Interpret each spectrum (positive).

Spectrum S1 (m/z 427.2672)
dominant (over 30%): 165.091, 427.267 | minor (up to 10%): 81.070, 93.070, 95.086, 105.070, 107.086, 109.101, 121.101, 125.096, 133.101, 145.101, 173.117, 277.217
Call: Tentative composition C21H40NaO7+. This ion alone may not settle the call. Eluted at 3.5 min.

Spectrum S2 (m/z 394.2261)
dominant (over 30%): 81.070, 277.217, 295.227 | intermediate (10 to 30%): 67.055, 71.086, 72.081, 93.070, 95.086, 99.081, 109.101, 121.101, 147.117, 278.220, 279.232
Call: Assigned ions: 295.227 C18H31O3+, 147.117 C11H15+, 121.101 C9H13+, 95.086 C7H11+, 81.070 C6H9+, 67.055 C5H7+. Tentative composition C18H36NO6S+. Eluted at 3.3 min.

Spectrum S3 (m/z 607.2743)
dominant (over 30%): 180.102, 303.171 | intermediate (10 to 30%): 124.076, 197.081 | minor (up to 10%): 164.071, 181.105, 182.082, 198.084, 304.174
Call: Ion C30H40N4NaO8+, likely [M+Na]+ of C30H40N4O8; structure open. This ion alone may not settle the call. Eluted at 3.5 min.

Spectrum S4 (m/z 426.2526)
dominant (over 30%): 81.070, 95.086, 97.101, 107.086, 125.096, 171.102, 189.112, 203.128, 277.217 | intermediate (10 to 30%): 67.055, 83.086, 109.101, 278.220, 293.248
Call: Small ions: 171.102 C9H15O3+, 125.096 C8H13O+, 97.101 C7H13+, 95.086 C7H11+, 81.070 C6H9+. No formula scored well. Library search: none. Eluted at 3.6 min.

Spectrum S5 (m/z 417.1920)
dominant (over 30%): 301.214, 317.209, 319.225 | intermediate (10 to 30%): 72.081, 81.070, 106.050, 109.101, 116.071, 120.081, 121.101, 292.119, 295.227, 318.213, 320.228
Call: Small ions: 121.101 C9H13+, 120.081 C8H10N+, 106.050 C3H8NO3+, 81.070 C6H9+, 72.081 C4H10N+. Often a marker: 120.081 (phenylalanine immonium); isomers are possible. No formula scored well. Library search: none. Eluted at 3.3 min.

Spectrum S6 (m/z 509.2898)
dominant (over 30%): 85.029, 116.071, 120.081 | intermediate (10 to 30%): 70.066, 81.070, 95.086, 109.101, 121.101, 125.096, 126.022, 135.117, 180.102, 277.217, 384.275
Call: Ion C23H45N2O8S+, likely [M+H]+ of C23H44N2O8S; structure open. This scan alone may not settle the call. Eluted at 3.3 min.
Ranked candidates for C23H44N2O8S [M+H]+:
- C[N+](C)(C)CC(CC(=O)[O-])OC(=O)CCCCCCCCCCCCC(=O)NCCS(=O)(=O)O (in silico), p=12%
- other, p=88%

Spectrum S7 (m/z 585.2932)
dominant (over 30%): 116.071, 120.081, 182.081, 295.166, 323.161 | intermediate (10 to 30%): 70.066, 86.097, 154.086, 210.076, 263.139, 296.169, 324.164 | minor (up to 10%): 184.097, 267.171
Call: Main product ions: 323.161 C16H23N2O5+, 295.166 C15H23N2O4+, 182.081 C9H12NO3+, 120.081 C8H10N+, 116.071 C5H10NO2+, 86.097 C5H12N+. Ion C30H41N4O8+, likely [M+H]+ of C30H40N4O8; structure open. Eluted at 3.5 min.

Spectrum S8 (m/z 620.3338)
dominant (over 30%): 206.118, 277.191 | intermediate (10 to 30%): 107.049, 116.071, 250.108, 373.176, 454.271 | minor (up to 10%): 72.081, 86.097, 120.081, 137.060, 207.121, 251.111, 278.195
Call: Tentative composition C35H46N3O7+. This scan alone may not settle the call. Eluted at 3.3 min.

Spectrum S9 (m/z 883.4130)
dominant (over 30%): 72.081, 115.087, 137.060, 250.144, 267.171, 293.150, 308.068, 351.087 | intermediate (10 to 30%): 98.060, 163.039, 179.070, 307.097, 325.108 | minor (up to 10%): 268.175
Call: Small ions: 137.060 C8H9O2+, 115.087 C5H11N2O+, 98.060 C5H8NO+, 72.081 C4H10N+. No formula scored well. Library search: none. Eluted at 3.6 min.

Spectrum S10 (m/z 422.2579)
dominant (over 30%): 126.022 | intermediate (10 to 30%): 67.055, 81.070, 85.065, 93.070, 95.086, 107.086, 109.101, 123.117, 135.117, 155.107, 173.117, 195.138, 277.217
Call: A weak lead: FA 18:1;O2 amide of taurine, C20H39NO6S, [M+H]+. This scan alone may not settle the call. Eluted at 3.6 min.

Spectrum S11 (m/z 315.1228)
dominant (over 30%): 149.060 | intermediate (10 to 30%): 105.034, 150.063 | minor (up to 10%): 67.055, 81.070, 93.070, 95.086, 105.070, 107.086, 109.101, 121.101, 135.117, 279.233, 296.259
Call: Assigned ions: 149.060 C9H9O2+, 105.034 C7H5O+, 95.086 C7H11+, 81.070 C6H9+. Likely Diethylene glycol dibenzoate, O=C(OCCOCCOC(=O)c1ccccc1)c1ccccc1 (C18H18O5, [M+H]+). Eluted at 3.3 min.
Ranked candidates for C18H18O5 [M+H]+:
- Diethylene glycol dibenzoate, O=C(OCCOCCOC(=O)c1ccccc1)c1ccccc1, p=81%
- other, p=19%

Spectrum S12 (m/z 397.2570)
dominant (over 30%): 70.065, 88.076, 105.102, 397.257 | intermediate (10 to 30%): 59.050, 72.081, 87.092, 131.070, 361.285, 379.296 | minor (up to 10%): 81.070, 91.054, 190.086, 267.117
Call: Small ions: 105.102 C4H13N2O+, 88.076 C4H10NO+, 87.092 C4H11N2+, 72.081 C4H10N+, 70.065 C4H8N+. Often a marker: 70.065 (proline immonium); isomers are possible. Formula candidates: C18H33N6O4+ (score 0.32, explains 80%). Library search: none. Eluted at 3.4 min.

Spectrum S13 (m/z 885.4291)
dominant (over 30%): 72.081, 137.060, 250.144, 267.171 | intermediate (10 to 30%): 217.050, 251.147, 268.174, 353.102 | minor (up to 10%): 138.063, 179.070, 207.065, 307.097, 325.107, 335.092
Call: Small ions: 137.060 C8H9O2+, 72.081 C4H10N+. No formula scored well. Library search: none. Eluted at 3.5 min.

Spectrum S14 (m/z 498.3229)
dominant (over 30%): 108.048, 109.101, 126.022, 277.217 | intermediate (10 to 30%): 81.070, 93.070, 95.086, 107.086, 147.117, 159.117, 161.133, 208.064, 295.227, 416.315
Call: Small ions: 161.133 C12H17+, 159.117 C12H15+, 109.101 C8H13+, 107.086 C8H11+, 81.070 C6H9+. No formula scored well. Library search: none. Eluted at 3.3 min.

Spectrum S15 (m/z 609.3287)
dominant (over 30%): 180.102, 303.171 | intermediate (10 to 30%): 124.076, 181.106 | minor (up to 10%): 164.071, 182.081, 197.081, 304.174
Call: Fragments: 303.171 C17H23N2O3+, 197.081 C10H13O4+, 180.102 C10H14NO2+, 124.076 C7H10NO+. Tentative composition C33H45N4O7+. Likely class: Tetrapyrroles and derivatives. Eluted at 3.5 min.

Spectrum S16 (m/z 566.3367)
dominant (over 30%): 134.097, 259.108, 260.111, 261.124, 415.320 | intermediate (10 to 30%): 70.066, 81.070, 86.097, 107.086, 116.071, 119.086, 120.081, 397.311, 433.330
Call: Tentative composition C27H52NO9S+. This scan alone may not settle the call. Eluted at 3.4 min.

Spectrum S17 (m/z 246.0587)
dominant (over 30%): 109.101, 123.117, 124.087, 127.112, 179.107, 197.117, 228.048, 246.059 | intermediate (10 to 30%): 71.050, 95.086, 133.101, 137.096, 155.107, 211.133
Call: Precursor loses H2O to 228.048. No formula scored well. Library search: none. Eluted at 3.4 min.

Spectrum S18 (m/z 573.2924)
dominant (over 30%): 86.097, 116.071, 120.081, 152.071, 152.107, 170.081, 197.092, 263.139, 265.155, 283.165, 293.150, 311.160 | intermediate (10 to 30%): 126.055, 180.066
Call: Tentative composition C29H41N4O8+. This ion alone may not settle the call. Eluted at 3.4 min.

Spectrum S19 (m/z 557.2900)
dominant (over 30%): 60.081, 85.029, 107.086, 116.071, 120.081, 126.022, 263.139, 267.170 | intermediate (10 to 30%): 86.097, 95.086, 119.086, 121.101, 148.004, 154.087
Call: Formula candidates: C27H45N2O8S+ (score 0.74, explains 96%). If C27H45N2O8S+: fragment formulas: 126.022 C2H8NO3S+, 120.081 C8H10N+, 116.071 C5H10NO2+, 85.029 C4H5O2+. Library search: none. Eluted at 3.5 min.

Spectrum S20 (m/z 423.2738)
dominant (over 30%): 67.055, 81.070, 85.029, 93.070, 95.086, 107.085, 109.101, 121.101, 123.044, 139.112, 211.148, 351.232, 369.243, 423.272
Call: Precursor loses 3 H2O to 369.243. Formula candidates: C24H39O6+ (score 0.88, explains 95%). If C24H39O6+: fragment formulas: 369.243 C24H33O3+, 351.232 C24H31O2+, 139.112 C9H15O+, 95.086 C7H11+, 85.029 C4H5O2+, 81.070 C6H9+. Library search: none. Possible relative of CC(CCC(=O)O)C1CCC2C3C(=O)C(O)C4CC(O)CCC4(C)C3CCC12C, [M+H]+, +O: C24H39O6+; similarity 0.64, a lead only. Eluted at 3.4 min.

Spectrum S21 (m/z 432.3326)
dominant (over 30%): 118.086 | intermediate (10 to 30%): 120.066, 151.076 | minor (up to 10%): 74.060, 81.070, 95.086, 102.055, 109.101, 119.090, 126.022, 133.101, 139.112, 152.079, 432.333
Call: Tentative composition C23H46NO6+. The call may need more than this one scan. Eluted at 3.4 min.

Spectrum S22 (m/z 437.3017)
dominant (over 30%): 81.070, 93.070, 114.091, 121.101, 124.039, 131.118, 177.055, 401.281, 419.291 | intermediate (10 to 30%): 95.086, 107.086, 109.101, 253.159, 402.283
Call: Precursor loses H2O to 419.291, 2 H2O to 401.281. Tentative composition C24H41N2O5+. This ion alone may not settle the call. Eluted at 3.4 min.

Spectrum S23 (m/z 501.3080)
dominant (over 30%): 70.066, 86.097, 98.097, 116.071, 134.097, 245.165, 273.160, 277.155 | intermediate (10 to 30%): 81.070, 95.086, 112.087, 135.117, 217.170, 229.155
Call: Fragment formulas: 273.160 C16H21N2O2+, 245.165 C15H21N2O+, 116.071 C5H10NO2+, 86.097 C5H12N+. Ion C27H41N4O5+, likely [M+H]+ of C27H40N4O5; structure open. Eluted at 3.4 min.

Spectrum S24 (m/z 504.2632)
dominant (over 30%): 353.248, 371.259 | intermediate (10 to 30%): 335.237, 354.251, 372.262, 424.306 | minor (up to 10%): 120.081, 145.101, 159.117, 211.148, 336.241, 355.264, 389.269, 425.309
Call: Precursor loses SO3 to 424.306. Peaks explained: 424.306 C24H42NO5+, 211.148 C16H19+, 159.117 C12H15+. Ion C24H42NO8S+, likely [M+NH4]+ of C24H38O8S; structure open. Eluted at 3.6 min.

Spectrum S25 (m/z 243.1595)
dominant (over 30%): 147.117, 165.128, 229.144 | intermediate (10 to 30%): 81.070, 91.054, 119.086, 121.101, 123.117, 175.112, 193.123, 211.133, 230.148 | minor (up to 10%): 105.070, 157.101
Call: Precursor loses CH4O to 211.133. Fragments: 229.144 C12H21O4+, 147.117 C11H15+. A weak lead: FA 12:2;O2 methyl ester, C13H22O4, [M+H]+. Eluted at 3.5 min.

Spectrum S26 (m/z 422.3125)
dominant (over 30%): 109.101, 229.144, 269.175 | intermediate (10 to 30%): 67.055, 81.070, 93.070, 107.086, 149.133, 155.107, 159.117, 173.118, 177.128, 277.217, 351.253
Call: Assigned ions: 229.144 C12H21O4+, 173.118 C9H17O3+, 159.117 C12H15+, 109.101 C8H13+, 81.070 C6H9+, 67.055 C5H7+. Likely the lipid MG 18:1;O3 (C21H40O7, [M+NH4]+). Eluted at 3.5 min.

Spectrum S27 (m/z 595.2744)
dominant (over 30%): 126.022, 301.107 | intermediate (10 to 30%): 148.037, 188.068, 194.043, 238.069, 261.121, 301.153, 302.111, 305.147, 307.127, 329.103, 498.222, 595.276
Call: Main product ions: 329.103 C18H17O6+, 305.147 C14H22N2NaO4+, 301.153 C15H22N2NaO3+, 261.121 C12H18N2NaO3+, 238.069 C9H13NNaO5+, 188.068 C9H11NNaO2+. Ion C29H40N4NaO8+, likely [M+Na]+ of C29H40N4O8; structure open. Eluted at 3.4 min.

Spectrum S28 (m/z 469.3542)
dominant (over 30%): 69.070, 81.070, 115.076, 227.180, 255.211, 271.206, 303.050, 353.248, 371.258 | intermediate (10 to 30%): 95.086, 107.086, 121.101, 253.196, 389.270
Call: Small ions: 115.076 C6H11O2+, 107.086 C8H11+, 95.086 C7H11+, 81.070 C6H9+, 69.070 C5H9+. No formula scored well. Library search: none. Eluted at 3.5 min.

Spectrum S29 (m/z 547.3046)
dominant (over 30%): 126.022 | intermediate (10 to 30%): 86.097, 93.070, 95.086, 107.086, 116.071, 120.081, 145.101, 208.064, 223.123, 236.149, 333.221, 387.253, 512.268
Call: Precursor loses H2O + NH3 to 512.268. Main product ions: 512.268 C26H42NO7S+, 387.253 C24H35O4+, 236.149 C10H22NO5+, 223.123 C15H15N2+, 126.022 C2H8NO3S+, 120.081 C8H10N+. Ion C26H47N2O8S+, likely [M+NH4]+ of C26H43NO8S; structure open. Eluted at 3.3 min.

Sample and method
Species: Mus musculus
Mass spectrometer: Q Exactive
Sample: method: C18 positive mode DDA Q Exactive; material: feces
Project: Maternal Infant Mouse Antibiotics
Accession: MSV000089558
